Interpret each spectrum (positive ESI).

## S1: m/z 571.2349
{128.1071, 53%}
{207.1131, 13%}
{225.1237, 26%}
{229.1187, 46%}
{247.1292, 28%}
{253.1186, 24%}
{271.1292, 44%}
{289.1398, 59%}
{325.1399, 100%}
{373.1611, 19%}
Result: Ion C22H39N2O15+, likely [M+H]+ of C22H38N2O15; structure open. Eluted at 0.7 min.
Assigned peaks: 128.1071 C7H14NO+ | 207.1131 C11H15N2O2+ | 225.1237 C11H17N2O3+ | 229.1187 C10H17N2O4+ | 247.1292 C10H19N2O5+ | 253.1186 C12H17N2O4+ | 271.1292 C12H19N2O5+ | 289.1398 C12H21N2O6+ | 373.1611 C16H25N2O8+

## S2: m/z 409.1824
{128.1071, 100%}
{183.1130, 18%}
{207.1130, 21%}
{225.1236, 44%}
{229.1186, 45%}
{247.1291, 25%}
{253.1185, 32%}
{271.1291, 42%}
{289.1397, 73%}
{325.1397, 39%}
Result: Ion C16H29N2O10+, likely [M+H]+ of C16H28N2O10; structure open. Eluted at 0.7 min.
Assigned peaks: 128.1071 C7H14NO+ | 183.1130 C9H15N2O2+ | 207.1130 C11H15N2O2+ | 225.1236 C11H17N2O3+ | 229.1186 C10H17N2O4+ | 247.1291 C10H19N2O5+ | 271.1291 C12H19N2O5+ | 289.1397 C12H21N2O6+ | 325.1397 C15H21N2O6+

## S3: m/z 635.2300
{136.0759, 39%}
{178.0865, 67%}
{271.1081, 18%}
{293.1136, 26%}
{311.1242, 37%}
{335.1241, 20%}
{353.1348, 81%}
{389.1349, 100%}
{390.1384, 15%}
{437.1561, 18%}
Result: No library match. Formula: undetermined. Losses from the precursor: C12H20O10 to 311.1242. Low-mass fragments fit 136.0759 C8H10NO+. Eluted at 0.7 min.

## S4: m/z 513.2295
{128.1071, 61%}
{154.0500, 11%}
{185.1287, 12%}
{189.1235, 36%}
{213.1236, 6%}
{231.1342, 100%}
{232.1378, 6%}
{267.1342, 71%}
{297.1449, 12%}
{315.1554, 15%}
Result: Ion C20H37N2O13+, likely [M+H]+ of C20H36N2O13; structure open. Eluted at 0.7 min.
Assigned peaks: 128.1071 C7H14NO+ | 154.0500 C7H8NO3+ | 185.1287 C9H17N2O2+ | 189.1235 C8H17N2O3+ | 213.1236 C10H17N2O3+ | 231.1342 C10H19N2O4+ | 267.1342 C13H19N2O4+ | 315.1554 C14H23N2O6+

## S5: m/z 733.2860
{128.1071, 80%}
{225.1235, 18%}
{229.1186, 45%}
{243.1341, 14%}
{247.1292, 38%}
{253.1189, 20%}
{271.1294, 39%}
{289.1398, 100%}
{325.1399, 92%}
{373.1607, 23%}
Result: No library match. Candidate ion formulas, none certain: C28H49N2O20+, score 0.45. Low-mass fragments fit 128.1071 C7H14NO+. Eluted at 0.8 min.

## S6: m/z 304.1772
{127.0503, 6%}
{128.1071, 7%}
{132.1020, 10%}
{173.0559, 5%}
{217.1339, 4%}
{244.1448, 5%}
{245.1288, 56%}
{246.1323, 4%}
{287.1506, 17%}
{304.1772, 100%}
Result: Tentatively N=C(N)NCCCC1NC(=O)C(Cc2ccccc2)NC1=O or a related isomer (C15H21N5O2, [M+H]+). Likely class: Carboxylic acids and derivatives. Eluted at 0.8 min.
Chance of each structure for C15H21N5O2 [M+H]+: N=C(N)NCCCC1NC(=O)C(Cc2ccccc2)NC1=O 60% | not listed 40%
Assigned peaks: 127.0503 C5H7N2O2+ | 128.1071 C7H14NO+ | 132.1020 C6H14NO2+ | 217.1339 C13H17N2O+ | 244.1448 C14H18N3O+ | 245.1288 C14H17N2O2+ | 287.1506 C15H19N4O2+ | 304.1772 C15H22N5O2+ (precursor)

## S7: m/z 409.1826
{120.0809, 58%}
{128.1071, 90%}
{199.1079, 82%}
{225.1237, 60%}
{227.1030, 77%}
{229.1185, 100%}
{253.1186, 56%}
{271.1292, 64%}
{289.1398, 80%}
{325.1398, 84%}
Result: Ion C16H29N2O10+, likely [M+H]+ of C16H28N2O10; structure open. This scan alone may not settle the call. Eluted at 0.8 min.
Assigned peaks: 128.1071 C7H14NO+ | 199.1079 C9H15N2O3+ | 225.1237 C11H17N2O3+ | 227.1030 C10H15N2O4+ | 229.1185 C10H17N2O4+ | 271.1292 C12H19N2O5+ | 289.1398 C12H21N2O6+ | 325.1398 C15H21N2O6+

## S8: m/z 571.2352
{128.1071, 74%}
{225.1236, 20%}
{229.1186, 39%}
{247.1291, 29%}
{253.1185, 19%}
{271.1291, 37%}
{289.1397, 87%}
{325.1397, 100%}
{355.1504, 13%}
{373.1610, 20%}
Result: Ion C22H39N2O15+, likely [M+H]+ of C22H38N2O15; structure open. Eluted at 0.8 min.
Assigned peaks: 128.1071 C7H14NO+ | 225.1236 C11H17N2O3+ | 229.1186 C10H17N2O4+ | 247.1291 C10H19N2O5+ | 253.1185 C12H17N2O4+ | 271.1291 C12H19N2O5+ | 289.1397 C12H21N2O6+ | 373.1610 C16H25N2O8+

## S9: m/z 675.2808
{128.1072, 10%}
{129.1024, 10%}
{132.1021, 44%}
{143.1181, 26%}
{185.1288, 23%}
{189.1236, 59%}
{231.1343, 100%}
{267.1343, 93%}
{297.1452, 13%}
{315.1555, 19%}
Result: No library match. Formula: undetermined. Low-mass fragments fit 143.1181 C7H15N2O+, 132.1021 C6H14NO2+, 128.1072 C7H14NO+. Eluted at 0.8 min.

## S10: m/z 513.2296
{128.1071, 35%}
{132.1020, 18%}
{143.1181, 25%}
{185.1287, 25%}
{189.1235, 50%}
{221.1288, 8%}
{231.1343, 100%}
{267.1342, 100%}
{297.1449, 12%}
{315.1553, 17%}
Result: Ion C20H37N2O13+, likely [M+H]+ of C20H36N2O13; structure open. Eluted at 0.8 min.
Assigned peaks: 128.1071 C7H14NO+ | 132.1020 C6H14NO2+ | 143.1181 C7H15N2O+ | 185.1287 C9H17N2O2+ | 189.1235 C8H17N2O3+ | 221.1288 C12H17N2O2+ | 231.1343 C10H19N2O4+ | 267.1342 C13H19N2O4+ | 315.1553 C14H23N2O6+

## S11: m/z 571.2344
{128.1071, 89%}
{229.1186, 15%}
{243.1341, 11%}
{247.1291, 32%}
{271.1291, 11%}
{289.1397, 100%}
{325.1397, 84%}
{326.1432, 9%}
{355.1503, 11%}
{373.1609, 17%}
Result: Ion C22H39N2O15+, likely [M+H]+ of C22H38N2O15; structure open. Eluted at 0.9 min.
Assigned peaks: 128.1071 C7H14NO+ | 229.1186 C10H17N2O4+ | 243.1341 C11H19N2O4+ | 247.1291 C10H19N2O5+ | 271.1291 C12H19N2O5+ | 289.1397 C12H21N2O6+ | 373.1609 C16H25N2O8+

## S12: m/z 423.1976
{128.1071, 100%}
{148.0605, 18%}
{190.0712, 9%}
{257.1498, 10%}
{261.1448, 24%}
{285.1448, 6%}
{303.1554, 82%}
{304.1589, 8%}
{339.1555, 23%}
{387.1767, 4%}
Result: Tentatively N-Fructosyl isoleucylglutamate, CCC(C)C(NCC1(O)OCC(O)C(O)C1O)C(=O)NC(CCC(=O)O)C(=O)O or a related isomer (C17H30N2O10, [M+H]+). Eluted at 0.9 min.
Assigned peaks: 128.1071 C7H14NO+ | 148.0605 C5H10NO4+ | 190.0712 C7H12NO5+ | 257.1498 C12H21N2O4+ | 261.1448 C11H21N2O5+ | 285.1448 C13H21N2O5+ | 303.1554 C13H23N2O6+ | 339.1555 C16H23N2O6+ | 387.1767 C17H27N2O8+

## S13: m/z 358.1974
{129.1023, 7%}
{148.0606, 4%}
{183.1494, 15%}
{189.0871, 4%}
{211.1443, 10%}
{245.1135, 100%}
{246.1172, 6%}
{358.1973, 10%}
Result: Tentatively Ile-Pro-Glu, CCC(C)C(N)C(=O)N1CCCC1C(=O)NC(CCC(=O)O)C(=O)O or a related isomer (C16H27N3O6, [M+H]+). Eluted at 0.9 min.
Chance of each structure for C16H27N3O6 [M+H]+: Ile-Pro-Glu, CCC(C)C(N)C(=O)N1CCCC1C(=O)NC(CCC(=O)O)C(=O)O 16% | Leu-Pro-Glu, CC(C)CC(N)C(=O)N1CCCC1C(=O)NC(CCC(=O)O)C(=O)O 10% | not listed 74%
Assigned peaks: 183.1494 C10H19N2O+ | 211.1443 C11H19N2O2+ | 245.1135 C10H17N2O5+ | 358.1973 C16H28N3O6+ (precursor)

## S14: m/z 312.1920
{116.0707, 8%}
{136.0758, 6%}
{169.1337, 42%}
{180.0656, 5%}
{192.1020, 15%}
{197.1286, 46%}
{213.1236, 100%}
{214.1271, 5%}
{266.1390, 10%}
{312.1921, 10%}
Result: Tentatively Val-pro-pro, CC(C)C(N)C(=O)N1CCCC1C(=O)N1CCCC1C(=O)O or a related isomer (C15H25N3O4, [M+H]+). Likely class: Polypeptides. Eluted at 0.9 min.
Chance of each structure for C15H25N3O4 [M+H]+: Val-pro-pro, CC(C)C(N)C(=O)N1CCCC1C(=O)N1CCCC1C(=O)O 63% | not listed 37%
Assigned peaks: 116.0707 C5H10NO2+ | 136.0758 C8H10NO+ | 169.1337 C9H17N2O+ | 180.0656 C9H10NO3+ | 192.1020 C11H14NO2+ | 197.1286 C10H17N2O2+ | 213.1236 C10H17N2O3+ | 266.1390 C14H20NO4+ | 312.1921 C15H26N3O4+ (precursor)

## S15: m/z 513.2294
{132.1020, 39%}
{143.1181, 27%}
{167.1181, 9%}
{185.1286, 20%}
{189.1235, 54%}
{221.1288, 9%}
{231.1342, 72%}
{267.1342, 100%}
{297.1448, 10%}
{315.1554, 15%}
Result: Ion C20H37N2O13+, likely [M+H]+ of C20H36N2O13; structure open. Eluted at 0.9 min.
Assigned peaks: 132.1020 C6H14NO2+ | 143.1181 C7H15N2O+ | 167.1181 C9H15N2O+ | 185.1286 C9H17N2O2+ | 189.1235 C8H17N2O3+ | 221.1288 C12H17N2O2+ | 231.1342 C10H19N2O4+ | 267.1342 C13H19N2O4+ | 315.1554 C14H23N2O6+

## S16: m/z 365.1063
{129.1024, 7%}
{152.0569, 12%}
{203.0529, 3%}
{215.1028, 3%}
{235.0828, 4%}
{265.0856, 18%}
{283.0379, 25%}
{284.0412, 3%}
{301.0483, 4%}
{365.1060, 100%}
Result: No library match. Formula: undetermined. Losses from the precursor: C6H10O5 to 203.0529. Eluted at 0.9 min.

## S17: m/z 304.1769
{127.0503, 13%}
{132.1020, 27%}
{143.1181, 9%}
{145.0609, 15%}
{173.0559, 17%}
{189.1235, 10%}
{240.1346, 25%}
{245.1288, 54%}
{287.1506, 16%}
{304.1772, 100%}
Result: Tentatively N=C(N)NCCCC1NC(=O)C(Cc2ccccc2)NC1=O or a related isomer (C15H21N5O2, [M+H]+). Likely class: Carboxylic acids and derivatives. Eluted at 1.0 min.
Chance of each structure for C15H21N5O2 [M+H]+: N=C(N)NCCCC1NC(=O)C(Cc2ccccc2)NC1=O 61% | not listed 39%
Assigned peaks: 127.0503 C5H7N2O2+ | 132.1020 C6H14NO2+ | 143.1181 C7H15N2O+ | 245.1288 C14H17N2O2+ | 287.1506 C15H19N4O2+ | 304.1772 C15H22N5O2+ (precursor)

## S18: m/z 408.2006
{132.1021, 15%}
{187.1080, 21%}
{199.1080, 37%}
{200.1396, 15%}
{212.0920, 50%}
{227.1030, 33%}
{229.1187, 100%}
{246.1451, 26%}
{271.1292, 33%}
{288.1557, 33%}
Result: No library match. Formula: undetermined. Low-mass fragments fit 132.1021 C6H14NO2+. Eluted at 1.0 min.

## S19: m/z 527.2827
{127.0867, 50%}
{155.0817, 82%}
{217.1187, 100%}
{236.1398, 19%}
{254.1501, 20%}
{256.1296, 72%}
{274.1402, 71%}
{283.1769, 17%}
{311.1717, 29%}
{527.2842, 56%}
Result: Ion C23H39N6O8+, likely [M+H]+ of C23H38N6O8; structure open. Likely class: Polypeptides. Eluted at 1.0 min.
Chance of each structure for C23H38N6O8 [M+H]+: CC(C)C(NC(=O)C1CCCN1C(=O)CN)C(=O)NCC(=O)N1CCCC1C(=O)NC(C(=O)O)C(C)O (in silico) 11% | not listed 89%
Assigned peaks: 127.0867 C6H11N2O+ | 155.0817 C7H11N2O2+ | 217.1187 C9H17N2O4+ | 236.1398 C12H18N3O2+ | 254.1501 C12H20N3O3+ | 256.1296 C11H18N3O4+ | 274.1402 C11H20N3O5+ | 283.1769 C13H23N4O3+ | 311.1717 C14H23N4O4+ | 527.2842 C23H39N6O8+ (precursor)

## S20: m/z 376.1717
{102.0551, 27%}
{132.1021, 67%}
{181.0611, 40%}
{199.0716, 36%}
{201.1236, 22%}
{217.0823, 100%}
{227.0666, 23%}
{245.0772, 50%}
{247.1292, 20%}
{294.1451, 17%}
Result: Tentatively Asp-Glu-Ile, CCC(C)C(NC(=O)C(CCC(=O)O)NC(=O)C(N)CC(=O)O)C(=O)O or a related isomer (C15H25N3O8, [M+H]+). Eluted at 1.0 min.
Assigned peaks: 102.0551 C4H8NO2+ | 132.1021 C6H14NO2+ | 181.0611 C8H9N2O3+ | 199.0716 C8H11N2O4+ | 201.1236 C9H17N2O3+ | 217.0823 C8H13N2O5+ | 227.0666 C9H11N2O5+ | 245.0772 C9H13N2O6+ | 247.1292 C10H19N2O5+ | 294.1451 C14H20N3O4+

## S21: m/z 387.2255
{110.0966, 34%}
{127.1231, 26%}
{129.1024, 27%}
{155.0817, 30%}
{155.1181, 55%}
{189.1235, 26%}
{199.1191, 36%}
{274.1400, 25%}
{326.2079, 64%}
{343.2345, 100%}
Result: Ion C17H31N4O6+, likely [M+H]+ of C17H30N4O6; structure open. Eluted at 1.0 min.
Assigned peaks: 110.0966 C7H12N+ | 127.1231 C7H15N2+ | 155.0817 C7H11N2O2+ | 155.1181 C8H15N2O+ | 189.1235 C8H17N2O3+ | 199.1191 C8H15N4O2+ | 274.1400 C11H20N3O5+ | 326.2079 C16H28N3O4+ | 343.2345 C16H31N4O4+

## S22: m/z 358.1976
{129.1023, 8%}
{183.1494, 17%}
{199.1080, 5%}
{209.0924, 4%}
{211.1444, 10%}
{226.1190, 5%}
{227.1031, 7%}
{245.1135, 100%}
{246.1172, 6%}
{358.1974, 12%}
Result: Tentatively Ile-Pro-Glu, CCC(C)C(N)C(=O)N1CCCC1C(=O)NC(CCC(=O)O)C(=O)O or a related isomer (C16H27N3O6, [M+H]+). Eluted at 1.0 min.
Chance of each structure for C16H27N3O6 [M+H]+: Ile-Pro-Glu, CCC(C)C(N)C(=O)N1CCCC1C(=O)NC(CCC(=O)O)C(=O)O 16% | Leu-Pro-Glu, CC(C)CC(N)C(=O)N1CCCC1C(=O)NC(CCC(=O)O)C(=O)O 10% | not listed 74%
Assigned peaks: 183.1494 C10H19N2O+ | 199.1080 C9H15N2O3+ | 209.0924 C10H13N2O3+ | 211.1444 C11H19N2O2+ | 226.1190 C10H16N3O3+ | 227.1031 C10H15N2O4+ | 245.1135 C10H17N2O5+ | 358.1974 C16H28N3O6+ (precursor)

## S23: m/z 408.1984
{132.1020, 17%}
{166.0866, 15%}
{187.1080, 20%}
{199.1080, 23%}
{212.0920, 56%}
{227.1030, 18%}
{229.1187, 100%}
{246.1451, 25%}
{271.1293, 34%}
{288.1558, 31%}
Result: Ion C16H30N3O9+, likely [M+H]+ of C16H29N3O9; structure open. Eluted at 1.0 min.
Assigned peaks: 132.1020 C6H14NO2+ | 166.0866 C9H12NO2+ | 187.1080 C8H15N2O3+ | 199.1080 C9H15N2O3+ | 212.0920 C10H14NO4+ | 227.1030 C10H15N2O4+ | 229.1187 C10H17N2O4+ | 246.1451 C10H20N3O4+ | 271.1293 C12H19N2O5+ | 288.1558 C12H22N3O5+

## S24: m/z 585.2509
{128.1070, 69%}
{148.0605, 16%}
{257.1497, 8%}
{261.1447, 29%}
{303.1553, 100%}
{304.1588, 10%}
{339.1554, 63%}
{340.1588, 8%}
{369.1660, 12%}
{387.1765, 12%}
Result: Tentative composition C23H41N2O15+. This scan alone may not settle the call. Eluted at 1.0 min.
Assigned peaks: 128.1070 C7H14NO+ | 148.0605 C5H10NO4+ | 257.1497 C12H21N2O4+ | 261.1447 C11H21N2O5+ | 303.1553 C13H23N2O6+ | 387.1765 C17H27N2O8+

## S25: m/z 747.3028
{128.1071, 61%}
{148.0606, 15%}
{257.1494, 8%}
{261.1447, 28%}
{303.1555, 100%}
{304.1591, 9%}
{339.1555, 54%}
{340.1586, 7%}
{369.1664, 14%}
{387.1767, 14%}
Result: Tentative composition C29H51N2O20+. Eluted at 1.1 min.
Assigned peaks: 128.1071 C7H14NO+ | 148.0606 C5H10NO4+ | 257.1494 C12H21N2O4+ | 261.1447 C11H21N2O5+ | 303.1555 C13H23N2O6+ | 339.1555 C16H23N2O6+ | 369.1664 C17H25N2O7+ | 387.1767 C17H27N2O8+

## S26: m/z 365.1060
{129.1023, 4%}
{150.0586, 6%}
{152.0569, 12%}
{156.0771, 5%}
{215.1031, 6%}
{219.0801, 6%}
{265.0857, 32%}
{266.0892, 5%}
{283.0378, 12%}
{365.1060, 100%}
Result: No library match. Formula: undetermined. Low-mass fragments fit 156.0771 C6H10N3O2+. Eluted at 1.1 min.

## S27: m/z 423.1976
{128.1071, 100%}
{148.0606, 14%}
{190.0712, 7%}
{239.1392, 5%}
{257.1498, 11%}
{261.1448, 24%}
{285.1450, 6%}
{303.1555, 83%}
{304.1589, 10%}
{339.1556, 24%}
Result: Tentatively N-Fructosyl isoleucylglutamate, CCC(C)C(NCC1(O)OCC(O)C(O)C1O)C(=O)NC(CCC(=O)O)C(=O)O or a related isomer (C17H30N2O10, [M+H]+). Eluted at 1.1 min.
Assigned peaks: 128.1071 C7H14NO+ | 148.0606 C5H10NO4+ | 190.0712 C7H12NO5+ | 239.1392 C12H19N2O3+ | 257.1498 C12H21N2O4+ | 261.1448 C11H21N2O5+ | 285.1450 C13H21N2O5+ | 303.1555 C13H23N2O6+ | 339.1556 C16H23N2O6+

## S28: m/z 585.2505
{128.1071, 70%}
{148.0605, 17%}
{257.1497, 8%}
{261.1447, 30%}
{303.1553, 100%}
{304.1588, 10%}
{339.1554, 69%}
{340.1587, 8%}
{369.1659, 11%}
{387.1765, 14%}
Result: Ion C23H41N2O15+, likely [M+H]+ of C23H40N2O15; structure open. This scan alone may not settle the call. Eluted at 1.1 min.
Assigned peaks: 128.1071 C7H14NO+ | 148.0605 C5H10NO4+ | 257.1497 C12H21N2O4+ | 261.1447 C11H21N2O5+ | 303.1553 C13H23N2O6+ | 387.1765 C17H27N2O8+

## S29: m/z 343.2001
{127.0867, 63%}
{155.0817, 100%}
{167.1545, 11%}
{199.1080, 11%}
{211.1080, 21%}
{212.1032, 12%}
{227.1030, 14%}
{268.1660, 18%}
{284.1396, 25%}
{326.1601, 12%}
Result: Tentative composition C20H27N2O3+. May be an in-source fragment. Eluted at 1.2 min.
Assigned peaks: 127.0867 C6H11N2O+ | 155.0817 C7H11N2O2+ | 167.1545 C10H19N2+ | 199.1080 C9H15N2O3+ | 211.1080 C10H15N2O3+

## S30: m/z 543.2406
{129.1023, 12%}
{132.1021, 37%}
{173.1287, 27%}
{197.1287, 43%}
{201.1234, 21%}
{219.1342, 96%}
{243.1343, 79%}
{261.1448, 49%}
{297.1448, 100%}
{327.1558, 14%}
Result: Tentative composition C21H39N2O14+. Eluted at 1.2 min.
Assigned peaks: 132.1021 C6H14NO2+ | 173.1287 C8H17N2O2+ | 197.1287 C10H17N2O2+ | 201.1234 C9H17N2O3+ | 219.1342 C9H19N2O4+ | 243.1343 C11H19N2O4+ | 261.1448 C11H21N2O5+ | 297.1448 C14H21N2O5+

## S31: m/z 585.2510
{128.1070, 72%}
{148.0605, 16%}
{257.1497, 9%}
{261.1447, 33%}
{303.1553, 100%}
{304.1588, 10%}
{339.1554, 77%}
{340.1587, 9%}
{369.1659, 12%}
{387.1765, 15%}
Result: Tentative composition C23H41N2O15+. This scan alone may not settle the call. Eluted at 1.2 min.
Assigned peaks: 128.1070 C7H14NO+ | 148.0605 C5H10NO4+ | 257.1497 C12H21N2O4+ | 261.1447 C11H21N2O5+ | 303.1553 C13H23N2O6+ | 387.1765 C17H27N2O8+

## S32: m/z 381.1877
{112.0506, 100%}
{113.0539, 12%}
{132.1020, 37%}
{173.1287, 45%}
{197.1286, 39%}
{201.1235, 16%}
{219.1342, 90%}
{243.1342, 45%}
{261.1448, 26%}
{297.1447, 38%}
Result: Ion C15H29N2O9+, likely [M+H]+ of C15H28N2O9; structure open. Eluted at 1.3 min.
Assigned peaks: 132.1020 C6H14NO2+ | 173.1287 C8H17N2O2+ | 197.1286 C10H17N2O2+ | 201.1235 C9H17N2O3+ | 219.1342 C9H19N2O4+ | 243.1342 C11H19N2O4+ | 261.1448 C11H21N2O5+ | 297.1447 C14H21N2O5+

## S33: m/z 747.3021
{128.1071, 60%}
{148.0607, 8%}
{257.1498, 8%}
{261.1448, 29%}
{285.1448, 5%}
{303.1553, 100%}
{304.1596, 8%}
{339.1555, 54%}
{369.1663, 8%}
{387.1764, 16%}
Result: Tentative composition C29H51N2O20+. Eluted at 1.3 min.
Assigned peaks: 128.1071 C7H14NO+ | 148.0607 C5H10NO4+ | 257.1498 C12H21N2O4+ | 261.1448 C11H21N2O5+ | 285.1448 C13H21N2O5+ | 303.1553 C13H23N2O6+ | 339.1555 C16H23N2O6+ | 369.1663 C17H25N2O7+ | 387.1764 C17H27N2O8+

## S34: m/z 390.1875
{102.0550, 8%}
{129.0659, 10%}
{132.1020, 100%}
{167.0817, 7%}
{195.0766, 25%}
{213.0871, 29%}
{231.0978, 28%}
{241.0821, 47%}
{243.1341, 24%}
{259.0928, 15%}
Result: Tentatively Glu-Ile-Glu, CCC(C)C(NC(=O)C(N)CCC(=O)O)C(=O)NC(CCC(=O)O)C(=O)O or a related isomer (C16H27N3O8, [M+H]+). Eluted at 1.3 min.
Assigned peaks: 102.0550 C4H8NO2+ | 129.0659 C5H9N2O2+ | 132.1020 C6H14NO2+ | 167.0817 C8H11N2O2+ | 195.0766 C9H11N2O3+ | 213.0871 C9H13N2O4+ | 231.0978 C9H15N2O5+ | 241.0821 C10H13N2O5+ | 243.1341 C11H19N2O4+ | 259.0928 C10H15N2O6+

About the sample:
Species: Bacillus sp. OK838
MS platform: Q Exactive
Sample: material: culture supernatant; strain: Bacillus sp. OK838; method: C18 reverse phase, positive mode, Q Exactive; extract: methanol-water (1:1); medium: R2A
Study: Populus trees 153 microbial isolates
